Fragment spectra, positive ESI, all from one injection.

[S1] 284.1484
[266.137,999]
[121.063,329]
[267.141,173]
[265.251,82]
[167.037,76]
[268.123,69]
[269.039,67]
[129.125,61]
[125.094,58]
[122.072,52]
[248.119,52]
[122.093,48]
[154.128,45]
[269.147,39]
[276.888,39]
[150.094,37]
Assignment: Neutral losses: H2O to 266.137. Formula candidates: C14H22NO5+ (36% of fragment height). The first would be C14H21NO5 as [M+H]+. Assuming C14H22NO5+: fragments: 266.137 C14H20NO4+, 121.063 C8H9O+. Retention 94 s.

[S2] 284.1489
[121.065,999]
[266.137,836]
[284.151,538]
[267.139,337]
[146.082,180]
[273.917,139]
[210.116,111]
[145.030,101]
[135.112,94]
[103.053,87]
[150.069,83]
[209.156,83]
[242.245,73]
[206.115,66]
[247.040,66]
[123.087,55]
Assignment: Neutral losses: H2O to 266.137. Fragments with one fitting formula: 103.053 C8H7+. Retention 95 s.

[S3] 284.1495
[266.136,999] <C14H20NO4+ (H2O lost)>
[284.149,445] <C14H22NO5+ precursor>
[121.065,317] <C8H9O+>
[267.140,250]
[146.080,230] <C6H12NO3+>
[196.118,84]
[239.042,69]
[243.939,64]
[95.059,48]
[103.076,48]
[97.061,47]
[121.041,45]
[147.086,45]
[266.062,45]
[120.018,44]
[99.045,39]
[119.069,37]
[249.103,37]
[150.089,36]
[200.097,30]
[153.995,28]
[243.078,28]
Assignment: Ion formula probably C14H22NO5+. This ion alone may not settle the call. Retention 95 s.

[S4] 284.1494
[266.138,999] <C14H20NO4+ (H2O lost)>
[267.142,251]
[284.147,250] <C14H22NO5+ precursor>
[121.063,201] <C8H9O+>
[116.070,50] <C5H10NO2+>
[122.059,39]
[206.118,34]
[233.062,34]
[81.082,33]
[98.057,28]
[123.119,28]
[137.045,28]
[150.964,27]
[131.078,26]
[186.019,23]
[202.122,23]
[138.072,22]
[133.059,21]
Assignment: Ion formula probably C14H22NO5+. This ion alone may not settle the call. Retention 96 s.

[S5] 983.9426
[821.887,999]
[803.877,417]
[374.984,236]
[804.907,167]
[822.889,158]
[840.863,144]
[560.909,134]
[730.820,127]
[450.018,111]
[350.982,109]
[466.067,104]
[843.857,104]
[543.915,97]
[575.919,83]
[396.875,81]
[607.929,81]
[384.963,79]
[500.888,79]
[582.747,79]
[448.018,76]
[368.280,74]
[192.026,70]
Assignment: Neutral losses: C6H10O5 to 821.887, C6H12O6 to 803.877. Retention 102 s.

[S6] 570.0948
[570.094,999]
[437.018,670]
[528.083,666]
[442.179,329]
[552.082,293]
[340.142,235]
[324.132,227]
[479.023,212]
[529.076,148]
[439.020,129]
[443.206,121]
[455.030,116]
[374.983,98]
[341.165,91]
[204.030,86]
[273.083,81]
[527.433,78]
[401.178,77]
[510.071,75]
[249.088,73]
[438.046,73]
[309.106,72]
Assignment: Neutral losses: H2O to 552.082, C2H2O to 528.083, C2H4O2 to 510.071. Retention 102 s.

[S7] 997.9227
[821.884,999] <C31H18Cl6NO13+>
[803.877,408]
[822.892,247]
[602.908,178]
[500.884,127]
[575.921,127]
[656.779,121]
[431.006,118]
[374.979,113]
[528.884,112]
[560.894,108]
[979.908,105] <C37H24Cl6NO18+ (H2O lost)>
[451.823,96]
[652.972,96]
[626.776,92]
[639.762,91] <C13H4Cl6NO16+>
[730.835,89]
[301.929,83] <C3H6Cl2NO11+>
[449.015,76]
[321.105,73]
[542.874,72]
[804.876,65]
Assignment: Ion formula probably C37H26Cl6NO19+. Retention 104 s.

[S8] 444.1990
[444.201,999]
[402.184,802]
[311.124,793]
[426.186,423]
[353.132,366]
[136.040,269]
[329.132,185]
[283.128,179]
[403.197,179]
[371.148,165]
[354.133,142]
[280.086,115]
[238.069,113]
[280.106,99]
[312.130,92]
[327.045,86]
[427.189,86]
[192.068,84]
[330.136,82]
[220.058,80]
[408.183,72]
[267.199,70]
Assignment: Neutral losses: H2O to 426.186. Retention 110 s.

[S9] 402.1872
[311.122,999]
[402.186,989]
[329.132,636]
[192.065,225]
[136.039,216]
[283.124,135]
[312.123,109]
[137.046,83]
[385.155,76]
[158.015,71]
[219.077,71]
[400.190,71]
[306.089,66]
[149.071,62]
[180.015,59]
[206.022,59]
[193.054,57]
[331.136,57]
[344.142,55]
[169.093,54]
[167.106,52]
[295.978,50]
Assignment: Neutral losses: C3H9NO2 to 311.122. Formula candidates: C17H28N3O8+ (77% of fragment height). Retention 110 s.

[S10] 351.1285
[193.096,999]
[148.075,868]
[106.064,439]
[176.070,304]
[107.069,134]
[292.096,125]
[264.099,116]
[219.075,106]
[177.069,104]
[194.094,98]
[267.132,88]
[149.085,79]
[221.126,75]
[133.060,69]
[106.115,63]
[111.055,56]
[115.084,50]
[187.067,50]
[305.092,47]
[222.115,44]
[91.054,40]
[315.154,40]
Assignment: Fragments with one fitting formula: 111.055 C5H7N2O+, 106.064 C7H8N+. Retention 111 s.

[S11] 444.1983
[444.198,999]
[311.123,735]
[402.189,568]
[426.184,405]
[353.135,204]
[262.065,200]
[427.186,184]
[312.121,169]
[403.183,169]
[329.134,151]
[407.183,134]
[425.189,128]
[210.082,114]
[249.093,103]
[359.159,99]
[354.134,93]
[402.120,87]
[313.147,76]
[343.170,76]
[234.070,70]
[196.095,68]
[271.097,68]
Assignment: Neutral losses: C3H9NO2 to 353.135. Retention 111 s.

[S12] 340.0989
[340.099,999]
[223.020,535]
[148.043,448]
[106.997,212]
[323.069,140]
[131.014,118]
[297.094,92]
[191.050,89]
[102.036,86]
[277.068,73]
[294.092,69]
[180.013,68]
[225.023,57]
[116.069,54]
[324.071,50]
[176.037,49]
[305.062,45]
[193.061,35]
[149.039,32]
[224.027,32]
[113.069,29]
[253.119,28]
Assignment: Neutral losses: NH3 to 323.069, CH2O2 to 294.092. Fragments with one fitting formula: 116.069 C5H10NO2+. Formula candidates: C11H22N3O5S2+ (85% of fragment height). Retention 111 s.

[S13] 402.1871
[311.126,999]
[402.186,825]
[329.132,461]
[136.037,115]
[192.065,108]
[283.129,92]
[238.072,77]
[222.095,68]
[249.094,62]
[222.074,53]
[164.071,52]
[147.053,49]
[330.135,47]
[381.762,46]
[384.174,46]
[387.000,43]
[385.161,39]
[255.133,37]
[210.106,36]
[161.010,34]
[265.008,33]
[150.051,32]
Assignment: Formula candidates: C17H28N3O8+ (73% of fragment height). The first would be C17H27N3O8 as [M+H]+. Assuming C17H28N3O8+: fragment formulas: 384.174 C17H26N3O7+, 329.132 C14H21N2O7+, 283.129 C13H19N2O5+, 222.095 C8H16NO6+, 222.074 C11H12NO4+, 192.065 C10H10NO3+. Retention 112 s.

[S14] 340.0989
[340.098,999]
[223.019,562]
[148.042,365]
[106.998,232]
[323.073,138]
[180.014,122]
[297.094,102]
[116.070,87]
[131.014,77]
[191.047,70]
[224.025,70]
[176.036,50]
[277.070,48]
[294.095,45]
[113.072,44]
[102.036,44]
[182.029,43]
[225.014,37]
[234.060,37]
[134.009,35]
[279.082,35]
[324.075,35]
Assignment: Fragments with one fitting formula: 116.070 C5H10NO2+. Formula candidates: C11H22N3O5S2+ (77% of fragment height). Retention 112 s.

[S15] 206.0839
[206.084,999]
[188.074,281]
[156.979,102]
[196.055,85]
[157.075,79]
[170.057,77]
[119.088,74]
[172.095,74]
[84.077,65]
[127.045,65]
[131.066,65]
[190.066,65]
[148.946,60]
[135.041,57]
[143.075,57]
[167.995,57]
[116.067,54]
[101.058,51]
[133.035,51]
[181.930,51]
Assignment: Neutral losses: H2S to 172.095. Retention 113 s.

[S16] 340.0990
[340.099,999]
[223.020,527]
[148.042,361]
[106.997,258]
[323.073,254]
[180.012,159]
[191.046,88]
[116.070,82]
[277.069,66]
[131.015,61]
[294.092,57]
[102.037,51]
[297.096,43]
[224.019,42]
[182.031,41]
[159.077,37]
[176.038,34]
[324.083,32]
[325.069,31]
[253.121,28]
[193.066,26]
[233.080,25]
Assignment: Neutral losses: CH2O2 to 294.092. Formula candidates: C11H22N3O5S2+ (80% of fragment height). The first would be C11H21N3O5S2 as [M+H]+. Assuming C11H22N3O5S2+: fragments: 323.073 C11H19N2O5S2+, 294.092 C10H20N3O3S2+, 253.121 C9H21N2O4S+, 224.019 C10H10NOS2+, 223.020 C6H11N2O3S2+, 191.046 C6H11N2O3S+, 182.031 C5H12NO2S2+, 176.038 C6H10NO3S+, 159.077 C6H11N2O3+, 148.042 C5H10NO2S+, 131.015 C5H7O2S+, 116.070 C5H10NO2+, 102.037 C4H8NS+. Retention 113 s.

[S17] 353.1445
[195.114,999]
[193.096,708] <C10H13N2O2+>
[150.090,665] <C9H12NO+>
[148.074,627]
[106.064,578] <C7H8N+>
[178.085,562] <C10H12NO2+>
[176.070,344] <C10H10NO2+>
[264.098,193]
[91.054,176] <C7H7+>
[194.099,176]
[292.094,138]
[132.046,122]
[196.117,94]
[220.104,87]
[149.075,81]
[120.080,75] <C8H10N+>
[218.006,69]
[133.058,66]
[353.145,66] <C15H21N4O6+ precursor>
[204.080,62]
[107.067,56]
[221.087,56] <C6H13N4O5+>
Assignment: Likely formula C15H20N4O6 ([M+H]+, ion C15H21N4O6+). Retention 115 s.

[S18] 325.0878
[208.008,999] <C6H10NO3S2+>
[325.086,888] <C11H21N2O5S2+ precursor>
[148.041,859] <C5H10NO2S+>
[102.035,349]
[144.064,212]
[98.058,202]
[218.066,199] <C9H16NOS2+>
[106.998,176] <C3H7S2+>
[126.054,176] <C6H8NO2+>
[195.099,160]
[116.069,140]
[85.009,134]
[196.120,134] <C10H16N2O2+•>
[169.993,127] <C3H8NO3S2+>
[282.016,121]
[87.045,114]
[230.126,114]
[308.147,111]
[282.111,104]
[291.106,104]
[117.073,101] <C6H13S+>
[82.042,95]
Assignment: Likely formula C11H20N2O5S2 ([M+H]+, ion C11H21N2O5S2+). Retention 115 s.
Structure candidates for C11H20N2O5S2 [M+H]+, most likely first: CC(C)(SSC(C)(C)C(NC=O)C(=O)O)C(N)C(=O)O (in silico) 13%; other 87%

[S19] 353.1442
[195.112,999] <C10H15N2O2+>
[106.064,671] <C7H8N+>
[150.091,603] <C9H12NO+>
[193.097,509] <C10H13N2O2+>
[148.076,493] <C9H10NO+>
[264.097,355] <C12H14N3O4+ (C3H7NO2 lost)>
[178.084,257] <C8H10N4O+•>
[292.092,176] <C13H14N3O5+ (C2H7NO lost)>
[196.113,157]
[176.069,141] <C10H10NO2+>
[120.077,67]
[265.102,63]
[177.100,53]
[194.098,53]
[107.069,48]
[132.077,48]
[179.093,45]
[131.047,40]
[217.997,37]
[177.072,36]
[151.094,34]
[160.082,33]
Assignment: Likely formula C15H20N4O6 ([M+H]+, ion C15H21N4O6+). Retention 116 s.

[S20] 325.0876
[325.086,999] <C11H21N2O5S2+ precursor>
[208.010,767] <C9H8N2S2+•>
[148.042,484] <C5H10NO2S+>
[98.060,280] <C5H8NO+>
[323.133,265]
[116.067,199]
[131.016,187] <C5H7O2S+>
[265.071,178]
[278.086,175]
[106.996,147] <C2H3O5+>
[262.056,144] <C10H16NO3S2+ (CH5NO2 lost)>
[188.095,135]
[183.079,120] <C5H15N2O3S+>
[272.038,120] <C11H14NO3S2+ (2 H2O + NH3 lost)>
[130.049,114] <C5H8NO3+>
[169.117,108]
[290.050,108] <C11H16NO4S2+ (H2O + NH3 lost)>
[117.077,105]
[144.066,105]
[115.008,99]
[162.982,96]
[278.047,96]
Assignment: Ion formula probably C11H21N2O5S2+. This scan alone may not settle the call. Retention 116 s.

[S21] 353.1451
[195.111,999] <C10H15N2O2+>
[150.090,654] <C9H12NO+>
[106.065,329] <C7H8N+>
[178.086,230] <C10H12NO2+>
[264.099,210]
[193.095,166]
[148.076,145] <C9H10NO+>
[292.091,106] <C13H14N3O5+ (C2H7NO lost)>
[132.080,89] <C9H10N+>
[196.113,82]
[151.093,79]
[176.071,76]
[133.058,57]
[91.053,53] <C7H7+>
[221.095,53]
[248.101,52] <C12H14N3O3+>
[265.101,42]
[177.100,41]
[188.069,33]
[194.096,32]
[132.047,26]
[222.093,24]
Assignment: Likely formula C15H20N4O6 ([M+H]+, ion C15H21N4O6+). Retention 118 s.

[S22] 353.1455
[195.111,999] <C10H15N2O2+>
[150.090,622] <C9H12NO+>
[106.063,525]
[178.087,301]
[264.097,154] <C12H14N3O4+ (C3H7NO2 lost)>
[196.117,149]
[292.091,146] <C13H14N3O5+ (C2H7NO lost)>
[193.100,82]
[151.092,72]
[221.090,68] <C11H13N2O3+>
[148.076,65] <C9H10NO+>
[220.108,59]
[353.148,56]
[176.069,53]
[107.068,44]
[132.079,42] <C9H10N+>
[133.059,40]
[149.080,35]
[132.046,33]
[177.111,32]
[265.099,30]
[291.137,29]
Assignment: Likely formula C15H20N4O6 ([M+H]+, ion C15H21N4O6+). Retention 119 s.

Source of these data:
Source: Homo sapiens
Instrument: maXis impact HD
Study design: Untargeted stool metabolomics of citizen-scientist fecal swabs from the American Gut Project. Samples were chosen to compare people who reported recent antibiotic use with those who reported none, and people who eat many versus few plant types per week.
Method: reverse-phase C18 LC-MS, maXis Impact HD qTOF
Extract: 90% ethanol-water
Material: stool (fecal swab)
Data set: American Gut Phase 1 - Metabolomics
Tags: human, stool, fecal, metabolome
MassIVE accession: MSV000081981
